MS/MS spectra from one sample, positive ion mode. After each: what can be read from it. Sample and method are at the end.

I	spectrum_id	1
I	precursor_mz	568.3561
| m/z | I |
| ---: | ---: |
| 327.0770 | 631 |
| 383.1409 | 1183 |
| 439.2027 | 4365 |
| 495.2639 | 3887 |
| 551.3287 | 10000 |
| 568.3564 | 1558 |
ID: Likely formula C34H47O4P ([M+NH4]+, ion C34H51NO4P+). tR 5.7 min.
Fragment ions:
- 327.0770: C18H16O4P+
- 383.1409: C22H24O4P+
- 439.2027: C26H32O4P+
- 495.2639: C30H40O4P+
- 551.3287: C34H48O4P+
- 568.3564: C34H51NO4P+ precursor
Ranked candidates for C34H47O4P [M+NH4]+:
- bis(2,4-ditert-butylphenyl) phenyl phosphate, CC(C)(C)c1ccc(OP(=O)(Oc2ccccc2)Oc2ccc(C(C)(C)C)cc2C(C)(C)C)c(C(C)(C)C)c1 0.22
- CC(C)(C)c1ccc(OP(=O)(Oc2ccc(C(C)(C)C)cc2)Oc2ccc(C(C)(C)C)cc2C(C)(C)C)cc1 (in silico) 0.12
- other 0.66

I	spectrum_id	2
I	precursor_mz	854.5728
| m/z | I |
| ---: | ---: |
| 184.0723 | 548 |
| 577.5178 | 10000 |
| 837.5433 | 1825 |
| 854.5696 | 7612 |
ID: Tentatively the lipid PI 34:1 (C43H81O13P, [M+NH4]+). tR 5.7 min.
Fragment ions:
- 184.0723: C5H15NO4P+
- 577.5178: C37H69O4+
- 837.5433: C43H82O13P+
- 854.5696: C43H85NO13P+ precursor

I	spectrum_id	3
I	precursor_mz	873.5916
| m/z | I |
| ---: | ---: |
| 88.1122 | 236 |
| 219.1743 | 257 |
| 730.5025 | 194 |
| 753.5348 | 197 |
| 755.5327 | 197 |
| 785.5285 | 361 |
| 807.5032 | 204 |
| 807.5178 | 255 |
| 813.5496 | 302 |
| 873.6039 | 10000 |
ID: Fragments with one fitting formula: 88.1122 C5H14N+. tR 5.7 min.

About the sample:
Method: positive mode QTOF
Run type: pooled QC
Title: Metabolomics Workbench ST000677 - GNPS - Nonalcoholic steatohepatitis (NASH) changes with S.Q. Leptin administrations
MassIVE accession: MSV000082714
